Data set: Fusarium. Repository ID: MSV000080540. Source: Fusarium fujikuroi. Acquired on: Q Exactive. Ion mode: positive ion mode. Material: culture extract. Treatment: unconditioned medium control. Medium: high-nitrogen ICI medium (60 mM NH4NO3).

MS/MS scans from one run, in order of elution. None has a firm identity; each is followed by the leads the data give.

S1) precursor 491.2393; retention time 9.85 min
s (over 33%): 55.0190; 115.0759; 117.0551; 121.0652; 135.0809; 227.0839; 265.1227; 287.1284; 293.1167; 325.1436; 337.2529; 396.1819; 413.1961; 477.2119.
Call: Best ion formula, uncertain: C25H35N2O8+. This ion alone may not settle the call.
Peaks:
  115.0759 C6H11O2+
  117.0551 C5H9O3+
  121.0652 C8H9O+
  135.0809 C9H11O+
  265.1227 C18H17O2+
  287.1284 C17H19O4+
  325.1436 C20H21O4+
  337.2529 C24H33O+
  396.1819 C23H26NO5+
  413.1961 C24H29O6+

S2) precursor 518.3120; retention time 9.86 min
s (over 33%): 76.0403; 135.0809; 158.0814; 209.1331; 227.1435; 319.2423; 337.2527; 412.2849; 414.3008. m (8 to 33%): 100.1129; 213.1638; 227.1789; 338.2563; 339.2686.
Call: By mass alone: 135.0809 C9H11O+, 100.1129 C6H14N+, 76.0403 C2H6NO2+.

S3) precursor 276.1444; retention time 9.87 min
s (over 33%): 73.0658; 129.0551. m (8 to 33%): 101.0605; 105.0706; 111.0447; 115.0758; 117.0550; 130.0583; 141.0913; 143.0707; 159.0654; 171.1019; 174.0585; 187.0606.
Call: C12H22NO6+; most likely C12H18O6 as [M+NH4]+. No structure assigned.
Peaks:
  73.0658 C4H9O+
  101.0605 C5H9O2+
  105.0706 C8H9+
  111.0447 C6H7O2+
  115.0758 C6H11O2+
  117.0550 C5H9O3+
  129.0551 C6H9O3+
  141.0913 C8H13O2+
  159.0654 C7H11O4+
  171.1019 C9H15O3+
  187.0606 C8H11O5+

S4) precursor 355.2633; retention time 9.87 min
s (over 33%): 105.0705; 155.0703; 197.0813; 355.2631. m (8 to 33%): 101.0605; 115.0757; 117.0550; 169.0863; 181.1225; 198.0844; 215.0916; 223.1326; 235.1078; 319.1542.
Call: C24H35O2+; most likely C24H38O4 as [M+H-2H2O]+. No structure assigned. Some main peaks are unassigned, so the spectrum may be mixed.

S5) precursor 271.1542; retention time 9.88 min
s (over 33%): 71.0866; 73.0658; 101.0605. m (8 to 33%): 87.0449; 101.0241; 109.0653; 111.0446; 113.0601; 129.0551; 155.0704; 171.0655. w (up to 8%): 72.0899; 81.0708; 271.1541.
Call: Best ion formula, uncertain: C14H23O5+.
Peaks:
  71.0866 C5H11+
  73.0658 C4H9O+
  81.0708 C6H9+
  87.0449 C4H7O2+
  101.0241 C4H5O3+
  101.0605 C5H9O2+
  109.0653 C7H9O+
  111.0446 C6H7O2+
  113.0601 C6H9O2+
  129.0551 C6H9O3+
  155.0704 C8H11O3+
  171.0655 C8H11O4+
  271.1541 precursor

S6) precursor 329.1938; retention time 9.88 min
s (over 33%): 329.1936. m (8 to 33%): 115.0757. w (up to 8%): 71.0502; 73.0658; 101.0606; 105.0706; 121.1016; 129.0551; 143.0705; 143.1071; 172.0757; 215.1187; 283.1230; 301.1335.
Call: By mass alone: 143.1071 C8H15O2+, 129.0551 C6H9O3+, 121.1016 C9H13+, 115.0757 C6H11O2+, 105.0706 C8H9+, 101.0606 C5H9O2+.

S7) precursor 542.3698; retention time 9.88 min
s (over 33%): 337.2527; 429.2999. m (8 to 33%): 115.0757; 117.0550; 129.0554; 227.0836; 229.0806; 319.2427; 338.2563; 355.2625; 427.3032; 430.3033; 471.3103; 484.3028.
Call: Best ion formula, uncertain: C29H52NO8+. A better scan would help confirm this.
Peaks:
  115.0757 C6H11O2+
  117.0550 C5H9O3+
  129.0554 C6H9O3+
  429.2999 C27H41O4+
  471.3103 C29H43O5+
  484.3028 C26H44O8+•

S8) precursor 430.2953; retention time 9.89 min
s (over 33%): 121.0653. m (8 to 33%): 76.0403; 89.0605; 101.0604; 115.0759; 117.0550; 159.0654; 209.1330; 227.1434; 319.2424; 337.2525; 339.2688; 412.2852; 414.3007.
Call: The ion is C26H40NO4+. A better scan would help confirm this.
Peaks:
  76.0403 C2H6NO2+
  101.0604 C5H9O2+
  115.0759 C6H11O2+
  117.0550 C5H9O3+
  121.0653 C8H9O+
  159.0654 C7H11O4+
  209.1330 C16H17+
  227.1434 C16H19O+
  319.2424 C24H31+
  337.2525 C24H33O+
  339.2688 C24H35O+
  412.2852 C26H38NO3+

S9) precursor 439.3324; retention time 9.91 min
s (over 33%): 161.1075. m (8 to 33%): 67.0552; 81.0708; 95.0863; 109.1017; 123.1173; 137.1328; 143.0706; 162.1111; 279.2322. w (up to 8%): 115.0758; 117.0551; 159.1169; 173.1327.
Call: Best ion formula, uncertain: C28H43N2O2+.
Peaks:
  67.0552 C5H7+
  81.0708 C6H9+
  95.0863 C7H11+
  109.1017 C8H13+
  115.0758 C6H11O2+
  123.1173 C9H15+
  137.1328 C10H17+
  159.1169 C12H15+
  161.1075 C10H13N2+
  173.1327 C13H17+
  279.2322 C18H31O2+

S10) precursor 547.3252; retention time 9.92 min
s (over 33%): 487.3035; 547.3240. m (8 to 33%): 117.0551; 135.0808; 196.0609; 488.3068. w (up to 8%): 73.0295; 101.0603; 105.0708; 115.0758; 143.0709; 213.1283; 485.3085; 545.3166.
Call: C29H48NaO8+; most likely C29H48O8 as [M+Na]+. No structure assigned. A better scan would help confirm this.
Peaks:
  73.0295 C3H5O2+
  101.0603 C5H9O2+
  105.0708 C8H9+
  115.0758 C6H11O2+
  117.0551 C5H9O3+
  135.0808 C9H11O+
  213.1283 C15H17O+
  487.3035 C27H44NaO6+

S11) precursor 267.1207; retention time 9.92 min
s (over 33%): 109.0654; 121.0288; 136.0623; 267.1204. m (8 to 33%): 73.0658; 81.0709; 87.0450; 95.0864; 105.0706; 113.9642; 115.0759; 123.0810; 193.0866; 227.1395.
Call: By mass alone: 123.0810 C8H11O+, 115.0759 C6H11O2+, 109.0654 C7H9O+, 105.0706 C8H9+, 95.0864 C7H11+, 87.0450 C4H7O2+, 81.0709 C6H9+.

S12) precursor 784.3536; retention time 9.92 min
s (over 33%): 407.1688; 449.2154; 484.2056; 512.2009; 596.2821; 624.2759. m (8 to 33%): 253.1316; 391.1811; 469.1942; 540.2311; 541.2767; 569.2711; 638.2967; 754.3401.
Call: Neutral losses: C6H10O4 to 638.2967.

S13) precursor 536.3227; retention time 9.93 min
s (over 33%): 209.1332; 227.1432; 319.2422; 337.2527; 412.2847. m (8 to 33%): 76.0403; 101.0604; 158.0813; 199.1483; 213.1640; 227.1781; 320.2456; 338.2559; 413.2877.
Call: By mass alone: 101.0604 C5H9O2+, 76.0403 C2H6NO2+.

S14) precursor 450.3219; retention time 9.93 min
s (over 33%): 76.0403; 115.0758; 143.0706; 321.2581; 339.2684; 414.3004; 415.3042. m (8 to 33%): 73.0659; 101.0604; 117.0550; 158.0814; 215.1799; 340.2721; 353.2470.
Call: Likely glycodeoxycholic acid, CC(CCC(=O)NCC(=O)O)C1CCC2C3CCC4CC(O)CCC4(C)C3CC(O)C12C (C26H43NO5, [M+H]+). Class: Steroids and steroid derivatives.
Candidates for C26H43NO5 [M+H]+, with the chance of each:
  glycodeoxycholic acid, CC(CCC(=O)NCC(=O)O)C1CCC2C3CCC4CC(O)CCC4(C)C3CC(O)C12C 77%
  something else 23%
Peaks:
  73.0659 C4H9O+
  76.0403 C2H6NO2+
  101.0604 C5H9O2+
  115.0758 C6H11O2+
  117.0550 C5H9O3+
  158.0814 C7H12NO3+ (*C(C)CCC(=O)NCC(=O)O)
  215.1799 C16H23+
  321.2581 C24H33+
  339.2684 C24H35O+
  353.2470 C24H33O2+
  414.3004 C26H40NO3+

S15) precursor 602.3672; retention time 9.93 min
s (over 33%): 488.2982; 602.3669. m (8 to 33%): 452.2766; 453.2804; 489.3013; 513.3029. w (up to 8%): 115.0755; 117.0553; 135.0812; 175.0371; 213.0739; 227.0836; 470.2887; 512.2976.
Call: C32H53NNaO8+; most likely C32H53NO8 as [M+Na]+. No structure assigned.
Peaks:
  115.0755 C6H11O2+
  117.0553 C5H9O3+
  135.0812 C9H11O+
  175.0371 C8H8NaO3+
  213.0739 C8H14NaO5+
  452.2766 C26H39NNaO4+
  470.2887 C26H41NNaO5+
  488.2982 C26H43NNaO6+
  512.2976 C28H43NNaO6+
  602.3669 precursor

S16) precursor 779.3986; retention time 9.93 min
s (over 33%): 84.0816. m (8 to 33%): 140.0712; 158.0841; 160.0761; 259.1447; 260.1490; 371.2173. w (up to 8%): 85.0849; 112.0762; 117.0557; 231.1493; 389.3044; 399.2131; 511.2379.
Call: By mass alone: 140.0712 C7H10NO2+, 117.0557 C5H9O3+, 112.0762 C6H10NO+, 84.0816 C5H10N+. Possible markers: 84.0816 (lysine or pipecolate immonium).

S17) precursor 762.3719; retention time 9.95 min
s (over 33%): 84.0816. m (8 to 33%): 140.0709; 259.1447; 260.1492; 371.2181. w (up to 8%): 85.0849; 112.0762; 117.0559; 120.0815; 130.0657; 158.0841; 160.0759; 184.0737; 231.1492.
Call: By mass alone: 140.0709 C7H10NO2+, 120.0815 C8H10N+, 112.0762 C6H10NO+, 84.0816 C5H10N+. Possible markers: 84.0816 (lysine or pipecolate immonium).

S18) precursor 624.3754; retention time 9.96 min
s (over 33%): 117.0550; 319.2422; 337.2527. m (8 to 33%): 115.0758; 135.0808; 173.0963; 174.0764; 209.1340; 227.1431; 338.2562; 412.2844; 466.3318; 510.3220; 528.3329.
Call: C33H54NO10+; most likely C33H53NO10 as [M+H]+. No structure assigned. Class: Steroids and steroid derivatives.
Peaks:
  115.0758 C6H11O2+
  117.0550 C5H9O3+
  135.0808 C9H11O+
  173.0963 C12H13O+
  174.0764 C7H12NO4+
  209.1340 C16H17+
  227.1431 C16H19O+
  319.2422 C24H31+
  337.2527 C24H33O+
  412.2844 C26H38NO3+
  466.3318 C30H44NO3+
  510.3220 C31H44NO5+
  528.3329 C31H46NO6+

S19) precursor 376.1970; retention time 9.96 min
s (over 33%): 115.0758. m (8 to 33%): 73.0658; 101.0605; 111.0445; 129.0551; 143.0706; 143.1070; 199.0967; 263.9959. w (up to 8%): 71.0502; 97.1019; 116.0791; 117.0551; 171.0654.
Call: Best ion formula, uncertain: C17H30NO8+.
Peaks:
  71.0502 C4H7O+
  73.0658 C4H9O+
  97.1019 C7H13+
  101.0605 C5H9O2+
  111.0445 C6H7O2+
  115.0758 C6H11O2+
  117.0551 C5H9O3+
  129.0551 C6H9O3+
  143.1070 C8H15O2+
  171.0654 C8H11O4+
  199.0967 C10H15O4+

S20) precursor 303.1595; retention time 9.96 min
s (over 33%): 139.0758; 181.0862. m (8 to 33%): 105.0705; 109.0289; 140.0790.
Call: C18H23O4+; most likely C18H22O4 as [M+H]+. No structure assigned.
Peaks:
  105.0705 C8H9+
  109.0289 C6H5O2+
  139.0758 C8H11O2+
  181.0862 C10H13O3+

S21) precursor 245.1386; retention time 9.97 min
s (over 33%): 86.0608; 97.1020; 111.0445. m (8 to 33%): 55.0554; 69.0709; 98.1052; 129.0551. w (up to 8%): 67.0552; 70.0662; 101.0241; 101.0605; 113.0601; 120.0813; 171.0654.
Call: By mass alone: 129.0551 C6H9O3+, 120.0813 C8H10N+, 111.0445 C6H7O2+, 101.0241 C4H5O3+, 97.1020 C7H13+, 86.0608 C4H8NO+.

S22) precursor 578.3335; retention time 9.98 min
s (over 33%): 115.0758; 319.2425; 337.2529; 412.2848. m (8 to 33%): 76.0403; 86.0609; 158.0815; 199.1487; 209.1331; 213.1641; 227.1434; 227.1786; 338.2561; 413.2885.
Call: By mass alone: 115.0758 C6H11O2+, 86.0609 C4H8NO+.

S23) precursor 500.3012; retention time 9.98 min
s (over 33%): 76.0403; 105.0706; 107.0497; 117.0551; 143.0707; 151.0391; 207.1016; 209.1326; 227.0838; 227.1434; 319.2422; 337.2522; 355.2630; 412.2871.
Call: By mass alone: 117.0551 C5H9O3+, 107.0497 C7H7O+, 105.0706 C8H9+, 76.0403 C2H6NO2+.

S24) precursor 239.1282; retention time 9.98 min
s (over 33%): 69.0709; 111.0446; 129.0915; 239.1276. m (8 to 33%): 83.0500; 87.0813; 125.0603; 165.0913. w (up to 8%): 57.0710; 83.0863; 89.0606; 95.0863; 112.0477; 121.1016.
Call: C13H19O4+; most likely C13H18O4 as [M+H]+. No structure assigned.
Peaks:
  57.0710 C4H9+
  69.0709 C5H9+
  83.0500 C5H7O+
  83.0863 C6H11+
  87.0813 C5H11O+
  89.0606 C4H9O2+
  95.0863 C7H11+
  111.0446 C6H7O2+
  121.1016 C9H13+
  125.0603 C7H9O2+
  129.0915 C7H13O2+
  165.0913 C10H13O2+
  239.1276 precursor

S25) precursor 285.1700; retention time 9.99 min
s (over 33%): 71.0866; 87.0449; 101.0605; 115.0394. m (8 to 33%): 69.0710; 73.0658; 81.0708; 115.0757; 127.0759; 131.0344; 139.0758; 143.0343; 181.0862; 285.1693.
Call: Best ion formula, uncertain: C15H25O5+.
Peaks:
  69.0710 C5H9+
  71.0866 C5H11+
  73.0658 C4H9O+
  81.0708 C6H9+
  87.0449 C4H7O2+
  101.0605 C5H9O2+
  115.0394 C5H7O3+
  115.0757 C6H11O2+
  127.0759 C7H11O2+
  131.0344 C5H7O4+
  139.0758 C8H11O2+
  143.0343 C6H7O4+
  181.0862 C10H13O3+
  285.1693 precursor

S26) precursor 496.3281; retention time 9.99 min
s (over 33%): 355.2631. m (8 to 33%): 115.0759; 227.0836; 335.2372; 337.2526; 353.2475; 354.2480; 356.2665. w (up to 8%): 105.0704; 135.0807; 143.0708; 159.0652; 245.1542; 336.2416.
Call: Best ion formula, uncertain: C27H46NO7+. A better scan would help confirm this.
Candidates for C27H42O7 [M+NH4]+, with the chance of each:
  CC(=O)C(=O)OC1CCC2(C)C(C1)CC(O)C1C2CC(O)C2(C)C(C(C)CCC(=O)O)CCC12 22%
  something else 78%
Peaks:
  105.0704 C8H9+
  115.0759 C6H11O2+
  135.0807 C9H11O+
  159.0652 C7H11O4+
  245.1542 C16H21O2+
  335.2372 C24H31O+
  337.2526 C24H33O+
  353.2475 C24H33O2+
  354.2480 C16H36NO7+
  355.2631 C24H35O2+

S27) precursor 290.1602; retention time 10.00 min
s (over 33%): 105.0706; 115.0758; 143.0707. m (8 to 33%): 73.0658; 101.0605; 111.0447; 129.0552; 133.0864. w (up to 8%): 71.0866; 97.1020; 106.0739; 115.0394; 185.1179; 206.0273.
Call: C13H24NO6+; most likely C13H20O6 as [M+NH4]+. No structure assigned.
Peaks:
  71.0866 C5H11+
  73.0658 C4H9O+
  97.1020 C7H13+
  101.0605 C5H9O2+
  105.0706 C8H9+
  111.0447 C6H7O2+
  115.0394 C5H7O3+
  115.0758 C6H11O2+
  129.0552 C6H9O3+
  133.0864 C6H13O3+
  185.1179 C10H17O3+

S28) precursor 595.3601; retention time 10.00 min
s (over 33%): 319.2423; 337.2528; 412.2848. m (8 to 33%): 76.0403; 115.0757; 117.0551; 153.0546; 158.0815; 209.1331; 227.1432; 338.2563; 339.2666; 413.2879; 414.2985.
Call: By mass alone: 117.0551 C5H9O3+, 115.0757 C6H11O2+, 76.0403 C2H6NO2+.

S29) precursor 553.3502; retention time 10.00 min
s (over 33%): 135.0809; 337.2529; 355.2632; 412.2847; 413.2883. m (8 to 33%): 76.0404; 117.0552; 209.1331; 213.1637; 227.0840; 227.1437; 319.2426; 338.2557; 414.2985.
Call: Best ion formula, uncertain: C29H49N2O8+.
Peaks:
  76.0404 C2H6NO2+
  117.0552 C5H9O3+
  135.0809 C9H11O+
  209.1331 C16H17+
  213.1637 C16H21+
  227.1437 C16H19O+
  355.2632 C24H35O2+
  412.2847 C26H38NO3+
